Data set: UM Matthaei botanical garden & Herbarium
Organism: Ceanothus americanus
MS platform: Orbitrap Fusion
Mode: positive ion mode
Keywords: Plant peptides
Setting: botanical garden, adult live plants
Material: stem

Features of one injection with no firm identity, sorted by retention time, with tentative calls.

{"SpectrumId": "S1", "PrecursorMz": 913.5521, "PrecursorCharge": "1+", "RtSec": 294, "mz_array": [70.0658, 86.0969, 115.0866, 183.1491, 202.1221, 209.1281, 315.2061, 316.2006, 322.2120, 344.1961, 388.2218, 429.2853, 439.2687, 457.2801], "intensity_array": [15, 19, 9, 7, 10, 32, 10, 4, 16, 7, 16, 31, 8, 100], "ann": ["C4H8N+", "C5H12N+", "C5H11N2O+", "C10H19N2O+", "C13H16NO+", "C11H17N2O2+", "C19H27N2O2+", "", "C17H28N3O3+", "C19H26N3O3+", "", "", "", ""]}
Interpretation: Tentative composition C50H73N8O8+. Another ion of the same compound would help confirm this. (p = 0.51)

{"SpectrumId": "S2", "PrecursorMz": 507.3667, "PrecursorCharge": "1+", "RtSec": 294, "mz_array": [95.0859, 109.1013, 121.1012, 123.1167, 135.1163, 147.1162, 149.1322, 203.1790, 355.2623, 373.2727, 383.2943, 399.2890, 417.2993, 431.3156, 453.3371, 471.3468, 489.3564, 507.3644], "intensity_array": [6, 11, 10, 7, 12, 6, 7, 6, 7, 100, 8, 11, 65, 10, 12, 62, 36, 10], "ann": ["C7H11+", "C8H13+", "C9H13+", "C9H15+", "C10H15+", "C11H15+", "C11H17+", "C15H23+", "", "C24H37O3+", "", "", "C26H41O4+ (C4H10O2 lost)", "C27H43O4+ (C3H8O2 lost)", "C30H45O3+ (3 H2O lost)", "C30H47O4+ (2 H2O lost)", "C30H49O5+ (H2O lost)", "precursor"]}
Interpretation: Likely formula C30H50O6 ([M+H]+, ion C30H51O6+). (p = 0.81)

{"SpectrumId": "S3", "PrecursorMz": 522.2701, "PrecursorCharge": "1+", "RtSec": 296, "mz_array": [84.0448, 101.0711, 120.0807, 146.0921, 169.1332, 202.1222, 212.1389, 214.1545, 240.1337, 281.1278, 349.1902, 366.2169, 375.2019, 387.2020, 422.2065, 491.2280, 494.2753, 522.2702], "intensity_array": [7, 57, 100, 14, 9, 42, 7, 7, 23, 6, 33, 9, 7, 8, 14, 7, 17, 15], "ann": ["C4H6NO+", "C4H9N2O+", "C8H10N+", "C5H12N3O2+", "C9H17N2O+", "C13H16NO+", "C10H18N3O2+", "C10H20N3O2+", "C11H18N3O3+", "C17H17N2O2+", "", "C22H28N3O2+", "C19H27N4O4+", "C20H27N4O4+", "C24H28N3O4+", "C27H31N4O5+ (CH5N lost)", "C27H36N5O4+ (CO lost)", "precursor"]}
Interpretation: Likely formula C28H35N5O5 ([M+H]+, ion C28H36N5O5+). Likely class: Carboxylic acids and derivatives. (p = 0.85)

{"SpectrumId": "S4", "PrecursorMz": 522.2707, "PrecursorCharge": "1+", "RtSec": 297, "mz_array": [84.0448, 101.0712, 120.0808, 146.0923, 169.1328, 202.1224, 212.1394, 214.1548, 240.1338, 349.1906, 366.2160, 375.2027, 387.2016, 404.1971, 422.2064, 491.2303, 494.2755, 522.2704], "intensity_array": [8, 57, 100, 15, 10, 40, 8, 6, 23, 36, 10, 9, 8, 5, 16, 9, 18, 19], "ann": ["C4H6NO+", "C4H9N2O+", "C8H10N+", "C5H12N3O2+", "C9H17N2O+", "C13H16NO+", "C10H18N3O2+", "C10H20N3O2+", "C11H18N3O3+", "C22H25N2O2+", "", "C19H27N4O4+", "C20H27N4O4+", "C24H26N3O3+", "C24H28N3O4+", "C27H31N4O5+ (CH5N lost)", "C27H36N5O4+ (CO lost)", "precursor"]}
Interpretation: Likely formula C28H35N5O5 ([M+H]+, ion C28H36N5O5+). Likely class: Carboxylic acids and derivatives. (p = 0.85)

{"SpectrumId": "S5", "PrecursorMz": 471.2958, "PrecursorCharge": "1+", "RtSec": 298, "mz_array": [84.0811, 129.1021, 223.1435, 336.2273, 443.3008, 471.2957], "intensity_array": [100, 10, 13, 4, 5, 16], "ann": ["C5H10N+", "C6H13N2O+", "C12H19N2O2+", "C18H30N3O3+", "C25H39N4O3+ (CO lost)", "precursor"]}
Interpretation: Tentatively Ceanothine C, CC(C)CC1NC(=O)C(NC(=O)C2CCCN2C)C(C(C)C)Oc2ccc(cc2)C=CNC1=O or a related isomer (C26H38N4O4, [M+H]+). (p = 0.51).
Ranked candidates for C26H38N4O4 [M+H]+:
Ceanothine C, CC(C)CC1NC(=O)C(NC(=O)C2CCCN2C)C(C(C)C)Oc2ccc(cc2)C=CNC1=O, p=41%
CCC(C)C1NC(=O)C(NC(=O)C2CCCN2C)C(C(C)C)Oc2ccc(cc2)C=CNC1=O (in silico), p=7%
CCCCC1NC(=O)C(NC(=O)C2CCCN2C)C(C(C)C)Oc2ccc(cc2)C=CNC1=O, p=6%
CCC1(C)Oc2ccc(cc2)C=CNC(=O)C(CC(C)C)NC(=O)C1NC(=O)C1CCCN1C, p=5%
something else, p=41%

{"SpectrumId": "S6", "PrecursorMz": 522.2702, "PrecursorCharge": "1+", "RtSec": 299, "mz_array": [100.0760, 101.0712, 120.0808, 146.0919, 169.1338, 202.1223, 240.1334, 281.1280, 283.1445, 349.1902, 358.1750, 366.2170, 375.2020, 387.2015, 422.2068, 491.2257, 494.2759, 522.2708], "intensity_array": [9, 68, 100, 19, 8, 45, 25, 7, 7, 41, 7, 15, 9, 8, 19, 10, 23, 19], "ann": ["C5H10NO+", "C4H9N2O+", "C8H10N+", "C5H12N3O2+", "C9H17N2O+", "C13H16NO+", "C11H18N3O3+", "C17H17N2O2+", "C17H19N2O2+", "", "C19H24N3O4+", "C22H28N3O2+", "C19H27N4O4+", "C20H27N4O4+", "C24H28N3O4+", "", "C27H36N5O4+ (CO lost)", "precursor"]}
Interpretation: Likely formula C28H35N5O5 ([M+H]+, ion C28H36N5O5+). Likely class: Carboxylic acids and derivatives. (p = 0.85)

{"SpectrumId": "S7", "PrecursorMz": 531.3165, "PrecursorCharge": "1+", "RtSec": 299, "mz_array": [100.1123, 234.1117, 263.1385, 376.2221, 404.2172, 531.3198], "intensity_array": [100, 6, 36, 18, 85, 12], "ann": ["C6H14N+", "C13H16NO3+", "C14H19N2O3+", "C20H30N3O4+", "C21H30N3O5+", "precursor"]}
Interpretation: Likely formula C28H42N4O6 ([M+H]+, ion C28H43N4O6+). Likely class: Carboxylic acids and derivatives. (p = 0.73)

{"SpectrumId": "S8", "PrecursorMz": 471.2962, "PrecursorCharge": "1+", "RtSec": 300, "mz_array": [84.0812, 129.1021, 223.1437, 336.2270, 443.3006, 471.2957], "intensity_array": [100, 10, 13, 5, 6, 19], "ann": ["C5H10N+", "C6H13N2O+", "C12H19N2O2+", "C18H30N3O3+", "C25H39N4O3+ (CO lost)", "precursor"]}
Interpretation: Tentatively Ceanothine C, CC(C)CC1NC(=O)C(NC(=O)C2CCCN2C)C(C(C)C)Oc2ccc(cc2)C=CNC1=O or a related isomer (C26H38N4O4, [M+H]+). (p = 0.51).
Ranked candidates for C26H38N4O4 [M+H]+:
Ceanothine C, CC(C)CC1NC(=O)C(NC(=O)C2CCCN2C)C(C(C)C)Oc2ccc(cc2)C=CNC1=O, p=41%
CCC(C)C1NC(=O)C(NC(=O)C2CCCN2C)C(C(C)C)Oc2ccc(cc2)C=CNC1=O (in silico), p=7%
CCCCC1NC(=O)C(NC(=O)C2CCCN2C)C(C(C)C)Oc2ccc(cc2)C=CNC1=O, p=6%
CCC1(C)Oc2ccc(cc2)C=CNC(=O)C(CC(C)C)NC(=O)C1NC(=O)C1CCCN1C, p=5%
something else, p=41%

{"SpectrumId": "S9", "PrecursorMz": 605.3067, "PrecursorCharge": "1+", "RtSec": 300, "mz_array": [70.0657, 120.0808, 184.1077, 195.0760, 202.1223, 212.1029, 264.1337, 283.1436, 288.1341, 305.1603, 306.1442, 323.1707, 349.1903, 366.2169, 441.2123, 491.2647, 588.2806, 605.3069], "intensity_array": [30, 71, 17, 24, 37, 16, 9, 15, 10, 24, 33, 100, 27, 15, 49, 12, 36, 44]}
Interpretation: Losses from the precursor: NH3 to 588.2806. By mass alone: 120.0808 C8H10N+, 70.0657 C4H8N+.

{"SpectrumId": "S10", "PrecursorMz": 471.2955, "PrecursorCharge": "1+", "RtSec": 301, "mz_array": [84.0812, 129.1020, 223.1435, 336.2270, 443.3004, 471.2961], "intensity_array": [100, 10, 13, 4, 5, 16], "ann": ["C5H10N+", "C6H13N2O+", "C12H19N2O2+", "C18H30N3O3+", "C25H39N4O3+ (CO lost)", "precursor"]}
Interpretation: Tentatively Ceanothine C, CC(C)CC1NC(=O)C(NC(=O)C2CCCN2C)C(C(C)C)Oc2ccc(cc2)C=CNC1=O or a related isomer (C26H38N4O4, [M+H]+). (p = 0.51).
Ranked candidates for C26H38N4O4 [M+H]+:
Ceanothine C, CC(C)CC1NC(=O)C(NC(=O)C2CCCN2C)C(C(C)C)Oc2ccc(cc2)C=CNC1=O, p=41%
CCC(C)C1NC(=O)C(NC(=O)C2CCCN2C)C(C(C)C)Oc2ccc(cc2)C=CNC1=O (in silico), p=7%
CCCCC1NC(=O)C(NC(=O)C2CCCN2C)C(C(C)C)Oc2ccc(cc2)C=CNC1=O, p=6%
CCC1(C)Oc2ccc(cc2)C=CNC(=O)C(CC(C)C)NC(=O)C1NC(=O)C1CCCN1C, p=5%
something else, p=41%

{"SpectrumId": "S11", "PrecursorMz": 981.5209, "PrecursorCharge": "1+", "RtSec": 302, "mz_array": [70.0656, 115.0865, 120.0807, 183.1486, 202.1222, 209.1281, 283.1434, 316.2014, 344.1964, 349.1893, 356.1941, 394.2108, 422.2055, 463.2701, 473.2529, 491.2640], "intensity_array": [16, 13, 25, 7, 13, 19, 4, 4, 5, 13, 10, 4, 20, 39, 9, 100], "ann": ["C4H8N+", "C5H11N2O+", "C8H10N+", "C10H19N2O+", "C13H16NO+", "C11H17N2O2+", "C17H19N2O2+", "C18H26N3O2+", "C19H26N3O3+", "C18H21N8+", "C15H26N5O5+", "", "", "", "", ""]}
Interpretation: Tentative composition C56H69N8O8+. Another ion of the same compound would help confirm this. (p = 0.72)

{"SpectrumId": "S12", "PrecursorMz": 507.3676, "PrecursorCharge": "1+", "RtSec": 302, "mz_array": [95.0857, 109.1014, 121.1010, 123.1167, 135.1166, 189.1635, 331.2625, 355.2618, 369.2769, 373.2729, 383.2938, 399.2885, 417.2990, 431.3153, 453.3359, 471.3460, 489.3568, 507.3670], "intensity_array": [9, 8, 9, 9, 12, 8, 7, 7, 7, 100, 10, 11, 75, 12, 12, 71, 36, 10], "ann": ["C7H11+", "C8H13+", "C9H13+", "C9H15+", "C10H15+", "C14H21+", "C22H35O2+", "", "", "C24H37O3+", "", "", "C26H41O4+ (C4H10O2 lost)", "C27H43O4+ (C3H8O2 lost)", "C30H45O3+ (3 H2O lost)", "C30H47O4+ (2 H2O lost)", "C30H49O5+ (H2O lost)", "precursor"]}
Interpretation: Likely formula C30H50O6 ([M+H]+, ion C30H51O6+). (p = 0.81)

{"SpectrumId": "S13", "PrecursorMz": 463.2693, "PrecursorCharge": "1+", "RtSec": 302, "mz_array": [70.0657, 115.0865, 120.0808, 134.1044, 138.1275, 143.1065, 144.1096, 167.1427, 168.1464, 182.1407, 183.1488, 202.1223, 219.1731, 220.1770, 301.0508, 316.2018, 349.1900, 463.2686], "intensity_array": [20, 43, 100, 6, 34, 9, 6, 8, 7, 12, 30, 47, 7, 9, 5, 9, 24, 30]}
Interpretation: By mass alone: 138.1275 C9H16N+, 120.0808 C8H10N+, 115.0865 C5H11N2O+, 70.0657 C4H8N+.

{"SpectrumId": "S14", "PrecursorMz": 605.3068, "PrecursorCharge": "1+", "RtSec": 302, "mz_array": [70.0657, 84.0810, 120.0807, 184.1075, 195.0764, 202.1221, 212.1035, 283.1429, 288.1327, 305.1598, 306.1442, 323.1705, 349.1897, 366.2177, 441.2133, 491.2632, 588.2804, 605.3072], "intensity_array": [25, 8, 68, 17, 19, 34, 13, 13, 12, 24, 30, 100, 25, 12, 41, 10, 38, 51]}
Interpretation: Losses from the precursor: NH3 to 588.2804. By mass alone: 120.0807 C8H10N+, 84.0810 C5H10N+, 70.0657 C4H8N+.

{"SpectrumId": "S15", "PrecursorMz": 471.2956, "PrecursorCharge": "1+", "RtSec": 302, "mz_array": [84.0812, 129.1021, 223.1436, 336.2278, 443.3007], "intensity_array": [100, 11, 13, 6, 6], "ann": ["C5H10N+", "C6H13N2O+", "C12H19N2O2+", "C18H30N3O3+", "C25H39N4O3+ (CO lost)"]}
Interpretation: Tentatively Ceanothine C, CC(C)CC1NC(=O)C(NC(=O)C2CCCN2C)C(C(C)C)Oc2ccc(cc2)C=CNC1=O or a related isomer (C26H38N4O4, [M+H]+). (p = 0.51).
Ranked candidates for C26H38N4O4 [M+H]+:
Ceanothine C, CC(C)CC1NC(=O)C(NC(=O)C2CCCN2C)C(C(C)C)Oc2ccc(cc2)C=CNC1=O, p=41%
CCC(C)C1NC(=O)C(NC(=O)C2CCCN2C)C(C(C)C)Oc2ccc(cc2)C=CNC1=O (in silico), p=7%
CCCCC1NC(=O)C(NC(=O)C2CCCN2C)C(C(C)C)Oc2ccc(cc2)C=CNC1=O, p=6%
CCC1(C)Oc2ccc(cc2)C=CNC(=O)C(CC(C)C)NC(=O)C1NC(=O)C1CCCN1C, p=5%
something else, p=41%

{"SpectrumId": "S16", "PrecursorMz": 462.3048, "PrecursorCharge": "1+", "RtSec": 303, "mz_array": [71.0497, 81.0703, 85.0653, 93.0702, 95.0861, 125.0958, 127.0749, 127.1113, 133.1011, 143.1065, 149.1321, 159.1165, 167.1427, 169.1221, 201.1633, 219.1741, 237.1846, 306.6689], "intensity_array": [10, 9, 11, 8, 12, 27, 9, 8, 39, 65, 15, 8, 44, 9, 17, 100, 26, 7], "ann": ["C4H7O+", "C6H9+", "C5H9O+", "C7H9+", "C7H11+", "C8H13O+", "C7H11O2+", "C8H15O+", "C10H13+", "C8H15O2+", "C11H17+", "C12H15+", "C11H19O+", "C10H17O2+", "C15H21+", "C15H23O+", "C15H25O2+", ""]}
Interpretation: Likely formula C23H40O8 ([M+NH4]+, ion C23H44NO8+). (p = 0.80)

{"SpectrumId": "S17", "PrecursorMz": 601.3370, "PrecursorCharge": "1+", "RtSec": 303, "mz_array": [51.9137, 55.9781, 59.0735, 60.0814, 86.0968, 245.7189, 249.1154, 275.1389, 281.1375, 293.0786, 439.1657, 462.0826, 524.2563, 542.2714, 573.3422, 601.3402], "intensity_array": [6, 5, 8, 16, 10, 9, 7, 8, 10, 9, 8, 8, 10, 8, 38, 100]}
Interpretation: Losses from the precursor: CO to 573.3422. By mass alone: 86.0968 C5H12N+, 60.0814 C3H10N+.

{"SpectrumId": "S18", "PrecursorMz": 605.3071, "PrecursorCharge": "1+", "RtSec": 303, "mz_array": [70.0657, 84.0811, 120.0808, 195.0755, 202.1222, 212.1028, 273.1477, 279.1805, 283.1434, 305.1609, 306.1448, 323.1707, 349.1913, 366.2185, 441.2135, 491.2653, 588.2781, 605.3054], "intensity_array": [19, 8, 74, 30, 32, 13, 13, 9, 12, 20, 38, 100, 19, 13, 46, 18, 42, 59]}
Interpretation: By mass alone: 120.0808 C8H10N+, 84.0811 C5H10N+, 70.0657 C4H8N+.

{"SpectrumId": "S19", "PrecursorMz": 562.2651, "PrecursorCharge": "1+", "RtSec": 304, "mz_array": [130.0650, 132.0806, 159.0914, 170.0596, 187.0865, 202.1222, 223.1073, 241.1176, 248.1064, 305.1277, 358.1756, 376.1861, 461.2178, 472.2226, 490.2324, 544.2542, 545.2382, 562.2626], "intensity_array": [28, 6, 100, 9, 6, 11, 7, 14, 6, 6, 17, 14, 6, 6, 13, 7, 7, 7], "ann": ["C9H8N+", "C9H10N+", "C10H11N2+", "C11H8NO+", "C11H11N2O+", "C13H16NO+", "C11H15N2O3+", "C11H17N2O4+", "C17H14NO+", "", "C19H24N3O4+", "C19H26N3O5+", "C26H29N4O4+", "C28H30N3O4+ (C2H6N2O2 lost)", "C28H32N3O5+ (C2H4N2O lost)", "C30H34N5O5+ (H2O lost)", "C30H33N4O6+ (NH3 lost)", "precursor"]}
Interpretation: Tentative composition C30H36N5O6+. Likely class: Carboxylic acids and derivatives. (p = 0.79)

{"SpectrumId": "S20", "PrecursorMz": 462.3052, "PrecursorCharge": "1+", "RtSec": 305, "mz_array": [71.0497, 81.0703, 95.0859, 107.0858, 109.1012, 125.0961, 127.1118, 133.1010, 143.1064, 145.1010, 147.1164, 149.1322, 159.1164, 167.1427, 169.1217, 201.1633, 219.1739, 237.1845], "intensity_array": [11, 6, 7, 5, 6, 20, 5, 34, 52, 6, 9, 17, 6, 100, 6, 14, 87, 23], "ann": ["C4H7O+", "C6H9+", "C7H11+", "C8H11+", "C8H13+", "C8H13O+", "C8H15O+", "C10H13+", "C8H15O2+", "C11H13+", "C11H15+", "C11H17+", "C12H15+", "C11H19O+", "C10H17O2+", "C15H21+", "C15H23O+", "C15H25O2+"]}
Interpretation: Likely formula C23H40O8 ([M+NH4]+, ion C23H44NO8+). (p = 0.81)

{"SpectrumId": "S21", "PrecursorMz": 505.2802, "PrecursorCharge": "1+", "RtSec": 306, "mz_array": [84.0812, 120.0809, 129.1022, 223.1437, 477.2848, 505.2802], "intensity_array": [100, 5, 10, 9, 5, 13], "ann": ["C5H10N+", "C8H10N+", "C6H13N2O+", "C12H19N2O2+", "C28H37N4O3+ (CO lost)", "precursor"]}
Interpretation: Tentatively Ceanothine B, CC(C)C1Oc2ccc(cc2)C=CNC(=O)C(Cc2ccccc2)NC(=O)C1NC(=O)C1CCCN1C or a related isomer (C29H36N4O4, [M+H]+). (p = 0.50).
Ranked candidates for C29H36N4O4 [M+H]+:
Ceanothine B, CC(C)C1Oc2ccc(cc2)C=CNC(=O)C(Cc2ccccc2)NC(=O)C1NC(=O)C1CCCN1C, p=50%
something else, p=50%

{"SpectrumId": "S22", "PrecursorMz": 462.3054, "PrecursorCharge": "1+", "RtSec": 306, "mz_array": [71.0497, 81.0702, 95.0857, 107.0858, 109.1014, 121.1013, 125.0961, 133.1011, 143.1065, 145.1012, 147.1166, 149.1322, 159.1169, 167.1428, 169.1223, 201.1633, 219.1740, 237.1847], "intensity_array": [8, 7, 7, 7, 7, 6, 17, 32, 48, 5, 8, 17, 6, 100, 6, 12, 86, 25], "ann": ["C4H7O+", "C6H9+", "C7H11+", "C8H11+", "C8H13+", "C9H13+", "C8H13O+", "C10H13+", "C8H15O2+", "C11H13+", "C11H15+", "C11H17+", "C12H15+", "C11H19O+", "C10H17O2+", "C15H21+", "C15H23O+", "C15H25O2+"]}
Interpretation: Likely formula C23H40O8 ([M+NH4]+, ion C23H44NO8+). (p = 0.81)

{"SpectrumId": "S23", "PrecursorMz": 496.2744, "PrecursorCharge": "1+", "RtSec": 307, "mz_array": [81.0703, 85.0288, 95.0858, 97.0286, 127.0389, 137.1323, 145.0493, 163.0599, 325.1118], "intensity_array": [100, 42, 10, 8, 19, 51, 53, 22, 4], "ann": ["C6H9+", "C4H5O2+", "C7H11+", "C5H5O2+", "C6H7O3+", "C10H17+", "C6H9O4+", "C6H11O5+", "C12H21O10+"]}
Interpretation: Tentatively Jasminoside N, CC(C)=CCCC(C)=CCOC1OC(COC2OC(CO)C(O)C(O)C2O)C(O)C(O)C1O or a related isomer (C22H38O11, [M+NH4]+). Likely class: Prenol lipids. (p = 0.51).
Ranked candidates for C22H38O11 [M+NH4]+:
Jasminoside N, CC(C)=CCCC(C)=CCOC1OC(COC2OC(CO)C(O)C(O)C2O)C(O)C(O)C1O, p=12%
C=CC(C)(CCC=C(C)C)OC1OC(CO)C(OC2OC(CO)C(O)C(O)C2O)C(O)C1O, p=9%
CC(C)=CCCC(C)=CCOC1OC(CO)C(OC2OC(CO)C(O)C(O)C2O)C(O)C1O, p=6%
C=CC(C)(CCC=C(C)C)OC1OC(COC2OC(CO)C(O)C(O)C2O)C(O)C(O)C1O (in silico), p=3%
something else, p=70%

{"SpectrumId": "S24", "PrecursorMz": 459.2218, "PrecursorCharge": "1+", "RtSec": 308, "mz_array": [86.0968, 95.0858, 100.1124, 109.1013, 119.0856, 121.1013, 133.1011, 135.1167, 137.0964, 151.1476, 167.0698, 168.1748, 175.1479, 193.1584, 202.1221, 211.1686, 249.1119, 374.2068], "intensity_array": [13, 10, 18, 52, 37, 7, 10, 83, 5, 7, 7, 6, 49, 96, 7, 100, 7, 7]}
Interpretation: Losses from the precursor: C12H20O10 to 135.1167. By mass alone: 168.1748 C11H22N+, 151.1476 C11H19+, 137.0964 C9H13O+, 135.1167 C10H15+, 133.1011 C10H13+, 121.1013 C9H13+, 119.0856 C9H11+, 109.1013 C8H13+, 100.1124 C6H14N+, 95.0858 C7H11+, 86.0968 C5H12N+.

{"SpectrumId": "S25", "PrecursorMz": 527.2454, "PrecursorCharge": "1+", "RtSec": 308, "mz_array": [243.0483, 245.0623, 261.1825, 263.1977, 279.1927, 287.0371, 289.0525, 483.2547, 527.2457], "intensity_array": [8, 6, 5, 4, 15, 41, 65, 18, 100], "ann": ["C8H12NaO7+", "C8H14NaO7+", "C15H26NaO2+", "C15H28NaO2+", "C15H28NaO3+", "C9H12NaO9+", "C9H14NaO9+", "C23H40NaO9+ (CO2 lost)", "precursor"]}
Interpretation: Likely formula C24H40O11 ([M+Na]+, ion C24H40NaO11+). (p = 0.89)
